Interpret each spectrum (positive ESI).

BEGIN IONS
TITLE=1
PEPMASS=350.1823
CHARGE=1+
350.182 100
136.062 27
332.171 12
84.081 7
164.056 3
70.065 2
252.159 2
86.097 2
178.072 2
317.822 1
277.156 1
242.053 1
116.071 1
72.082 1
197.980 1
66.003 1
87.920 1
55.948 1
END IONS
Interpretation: Ranked ion formulas (unconfirmed): C16H24N5O4+ (score 0.65, explains 69%). Top candidate: [M+H]+ of C16H23N5O4. Assuming C16H24N5O4+: fragments: 332.171 C16H22N5O3+, 252.159 C14H22NO3+, 178.072 C7H8N5O+, 164.056 C6H6N5O+, 136.062 C5H6N5+, 116.071 C5H10NO2+, 86.097 C5H12N+, 84.081 C5H10N+, 72.082 C4H10N+, 70.065 C4H8N+. Eluted at 2.4 min.

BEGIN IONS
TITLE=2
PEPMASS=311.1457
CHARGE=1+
311.147 100 precursor
136.039 14 C7H6NO2+
84.081 10 C5H10N+
253.191 8
251.069 6
251.092 6
211.145 6
113.071 6 C5H9N2O+
288.182 5
293.134 5
110.071 3 C5H8N3+
266.034 3
136.075 3 C8H10NO+
265.180 2
252.096 2
70.066 2 C4H8N+
197.128 2 C10H17N2O2+
96.044 2 C5H6NO+
248.025 2
72.081 2 C4H10N+
264.170 2
123.886 1
END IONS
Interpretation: Tentatively histidine, NC(Cc1c[nH]cn1)C(=O)O (C6H9N3O2, [2M+H]+). This ion alone may not settle the call. Eluted at 2.4 min.

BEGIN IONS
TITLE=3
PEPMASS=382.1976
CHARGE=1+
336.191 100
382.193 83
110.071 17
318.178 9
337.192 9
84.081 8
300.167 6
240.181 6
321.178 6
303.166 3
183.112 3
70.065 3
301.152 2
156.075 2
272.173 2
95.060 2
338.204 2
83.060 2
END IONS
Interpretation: Low-mass fragments fit 110.071 C5H8N3+, 84.081 C5H10N+. Ranked ion formulas (unconfirmed): C18H28N3O6+ (score 0.15, explains 71%). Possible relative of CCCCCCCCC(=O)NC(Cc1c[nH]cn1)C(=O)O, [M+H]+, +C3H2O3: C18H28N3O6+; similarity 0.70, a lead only. Eluted at 2.4 min.

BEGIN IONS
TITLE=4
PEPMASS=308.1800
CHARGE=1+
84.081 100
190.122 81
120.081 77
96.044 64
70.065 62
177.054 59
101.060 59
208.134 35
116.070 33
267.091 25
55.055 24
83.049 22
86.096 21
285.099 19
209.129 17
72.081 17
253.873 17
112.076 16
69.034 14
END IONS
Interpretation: Low-mass fragments fit 120.081 C8H10N+, 116.070 C5H10NO2+, 112.076 C6H10NO+, 101.060 C5H9O2+, 96.044 C5H6NO+, 86.096 C5H12N+, 84.081 C5H10N+, 83.049 C5H7O+, 72.081 C4H10N+, 70.065 C4H8N+, 69.034 C4H5O+, 55.055 C4H7+. Eluted at 2.4 min.

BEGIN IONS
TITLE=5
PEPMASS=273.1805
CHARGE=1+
273.180 100 precursor
255.170 14 C13H23N2O3+ (H2O lost)
219.149 10 C13H19N2O+ (3 H2O lost)
202.061 9
210.149 7 C12H20NO2+ (CH5NO2 lost)
246.050 6
114.055 6 C5H8NO2+
237.160 5 C13H21N2O2+ (2 H2O lost)
182.154 5 C11H20NO+ (C2H5NO3 lost)
160.060 4 C6H10NO4+
193.121 4
142.050 3 C6H8NO3+
211.133 3 C12H19O3+ (CH6N2O lost)
255.114 3
192.138 2 C12H18NO+ (CH7NO3 lost)
99.055 2 C4H7N2O+
84.081 2 C5H10N+
228.158 2 C12H22NO3+ (CH3NO lost)
150.128 2 C10H16N+
220.133 2 C13H18NO2+ (2 H2O + NH3 lost)
147.116 2 C11H15+
184.133 2 C10H18NO2+ (C3H7NO2 lost)
END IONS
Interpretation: Tentative composition C13H25N2O4+. This scan alone may not settle the call. Eluted at 2.5 min.

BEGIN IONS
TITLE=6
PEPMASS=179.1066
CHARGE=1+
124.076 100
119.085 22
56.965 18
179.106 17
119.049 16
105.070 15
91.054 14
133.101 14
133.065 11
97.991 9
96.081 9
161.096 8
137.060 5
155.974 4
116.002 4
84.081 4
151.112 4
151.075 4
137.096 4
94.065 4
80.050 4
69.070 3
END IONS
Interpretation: Composition C11H15O2+; not identified further. Eluted at 2.5 min.

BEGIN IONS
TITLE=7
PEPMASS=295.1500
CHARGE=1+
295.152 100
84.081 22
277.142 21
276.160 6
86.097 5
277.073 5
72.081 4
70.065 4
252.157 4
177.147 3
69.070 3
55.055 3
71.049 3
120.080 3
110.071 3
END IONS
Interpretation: Low-mass fragments fit 110.071 C5H8N3+, 86.097 C5H12N+, 84.081 C5H10N+, 72.081 C4H10N+, 71.049 C4H7O+, 70.065 C4H8N+, 69.070 C5H9+, 55.055 C4H7+. Ranked ion formulas (unconfirmed): C12H19N6O3+ (score 0.43, explains 80%). Eluted at 2.5 min.

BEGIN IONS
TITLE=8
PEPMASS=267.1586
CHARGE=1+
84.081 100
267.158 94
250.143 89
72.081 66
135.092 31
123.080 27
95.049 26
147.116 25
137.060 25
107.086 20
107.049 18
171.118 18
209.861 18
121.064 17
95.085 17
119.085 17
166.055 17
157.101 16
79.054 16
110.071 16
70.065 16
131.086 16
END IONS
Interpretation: Low-mass fragments fit 147.116 C11H15+, 135.092 C8H11N2+, 131.086 C10H11+, 121.064 C8H9O+, 119.085 C9H11+, 110.071 C5H8N3+, 107.086 C8H11+, 107.049 C7H7O+, 95.085 C7H11+, 95.049 C6H7O+, 84.081 C5H10N+, 79.054 C6H7+, 72.081 C4H10N+, 70.065 C4H8N+. Eluted at 2.5 min.

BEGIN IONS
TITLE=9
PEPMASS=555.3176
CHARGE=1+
100.076 100 C5H10NO+
555.318 32 precursor
537.307 20 C30H41N4O5+ (H2O lost)
155.118 18 C8H15N2O+
171.149 10 C9H19N2O+
225.091 8 C15H13O2+
421.210 6 C20H29N4O6+
99.092 3
END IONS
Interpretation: Tentative composition C30H43N4O6+. This scan alone may not settle the call. Eluted at 2.5 min.

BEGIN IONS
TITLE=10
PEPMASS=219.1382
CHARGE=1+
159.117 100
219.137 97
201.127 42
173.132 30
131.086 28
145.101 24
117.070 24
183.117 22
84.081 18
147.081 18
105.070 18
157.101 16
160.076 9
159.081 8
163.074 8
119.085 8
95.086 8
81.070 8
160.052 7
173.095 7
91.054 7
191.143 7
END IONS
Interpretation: Neutral losses: H2O to 201.127, 2 H2O to 183.117, CH2O2 to 173.132, C2H4O2 to 159.117. Low-mass fragments fit 173.132 C13H17+, 159.117 C12H15+, 157.101 C12H13+, 145.101 C11H13+, 131.086 C10H11+, 119.085 C9H11+, 117.070 C9H9+, 105.070 C8H9+, 95.086 C7H11+, 91.054 C7H7+, 84.081 C5H10N+, 81.070 C6H9+. Eluted at 2.5 min.

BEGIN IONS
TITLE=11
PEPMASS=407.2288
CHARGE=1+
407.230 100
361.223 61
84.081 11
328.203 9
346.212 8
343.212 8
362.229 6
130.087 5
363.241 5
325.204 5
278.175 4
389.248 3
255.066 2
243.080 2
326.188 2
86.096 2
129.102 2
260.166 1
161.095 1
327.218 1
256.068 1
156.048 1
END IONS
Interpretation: Neutral losses: CH2O2 to 361.223, CH2O2 + H2O to 343.212. Low-mass fragments fit 130.087 C6H12NO2+, 84.081 C5H10N+. Ranked ion formulas (unconfirmed): C20H31N4O5+ (score 0.14, explains 66%). Eluted at 2.5 min.

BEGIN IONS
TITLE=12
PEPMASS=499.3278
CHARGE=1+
499.329 100 precursor
112.112 99 C7H14N+
206.117 74 C12H16NO2+
129.138 45 C7H17N2+
110.071 43 C5H8N3+
84.081 37 C5H10N+
277.191 27 C16H25N2O2+
156.077 22 C6H10N3O2+
70.065 18 C4H8N+
116.070 9 C5H10NO2+
72.081 8 C4H10N+
107.049 7 C7H7O+
207.122 6
205.134 5 C12H17N2O+
382.096 5
86.096 5 C5H12N+
454.217 5
118.097 5 C4H12N3O+
239.191 5
289.709 5
END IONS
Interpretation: Tentatively O=C(CCc1ccccc1O)NCCCNCCCCNCCCNC(=O)CCc1ccccc1O or a related isomer (C28H42N4O4, [M+H]+). Class: Phenols. Eluted at 2.5 min.
Ranked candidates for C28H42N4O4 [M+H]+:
  O=C(CCc1ccccc1O)NCCCNCCCCNCCCNC(=O)CCc1ccccc1O: 0.17
  NCCCNCCCCN(CCCNC(=O)CCc1ccc(O)cc1)C(=O)CCc1ccc(O)cc1 (in silico): 0.07
  O=C(CCc1ccc(O)cc1)NCCCNCCCCNCCCNC(=O)CCc1ccc(O)cc1: 0.04
  none of these: 0.72

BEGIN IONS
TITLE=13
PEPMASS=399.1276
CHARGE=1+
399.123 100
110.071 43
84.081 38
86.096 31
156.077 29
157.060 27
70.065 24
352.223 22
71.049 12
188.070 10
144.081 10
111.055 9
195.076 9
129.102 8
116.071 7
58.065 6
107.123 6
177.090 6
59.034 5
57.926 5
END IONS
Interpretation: Low-mass fragments fit 157.060 C6H9N2O3+, 156.077 C6H10N3O2+, 144.081 C10H10N+, 116.071 C5H10NO2+, 111.055 C5H7N2O+, 110.071 C5H8N3+, 86.096 C5H12N+, 84.081 C5H10N+, 71.049 C4H7O+, 70.065 C4H8N+, 58.065 C3H8N+. Ranked ion formulas (unconfirmed): C12H24N4O9P+ (score 0.10, explains 84%). Eluted at 2.5 min.

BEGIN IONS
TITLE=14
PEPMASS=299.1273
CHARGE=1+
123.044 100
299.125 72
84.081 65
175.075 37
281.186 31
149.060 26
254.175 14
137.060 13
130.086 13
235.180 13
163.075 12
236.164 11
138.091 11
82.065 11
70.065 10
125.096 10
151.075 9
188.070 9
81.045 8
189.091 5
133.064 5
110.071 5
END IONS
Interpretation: Low-mass fragments fit 138.091 C8H12NO+, 130.086 C6H12NO2+, 125.096 C8H13O+, 123.044 C7H7O2+, 84.081 C5H10N+, 82.065 C5H8N+, 81.045 C4H5N2+, 70.065 C4H8N+. Eluted at 2.5 min.

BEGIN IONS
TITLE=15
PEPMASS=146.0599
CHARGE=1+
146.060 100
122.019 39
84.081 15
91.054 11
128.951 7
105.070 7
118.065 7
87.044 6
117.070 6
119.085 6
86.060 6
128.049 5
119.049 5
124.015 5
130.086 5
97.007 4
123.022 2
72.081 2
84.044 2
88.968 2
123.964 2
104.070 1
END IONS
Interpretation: Composition C9H8NO+; not identified further. Eluted at 2.5 min.

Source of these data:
Organism or sample type: Mus musculus
Mass spectrometer: Q Exactive
Study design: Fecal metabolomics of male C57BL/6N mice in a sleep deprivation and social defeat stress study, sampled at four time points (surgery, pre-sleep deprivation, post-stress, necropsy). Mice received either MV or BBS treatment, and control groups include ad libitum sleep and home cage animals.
Extract: methanol-water (1:1)
Time: pre sleep deprivation
Material: stool
Latitude and longitude as deposited: 42.06 N, 87.67 W
Strain: C57BL/6N
Method: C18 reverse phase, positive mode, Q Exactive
Sleep: ad libitum
Treatment: MV
Project: ONR Primary - Stool
Keywords: sleep, GNPS, ONR, Stool, Metabolomics
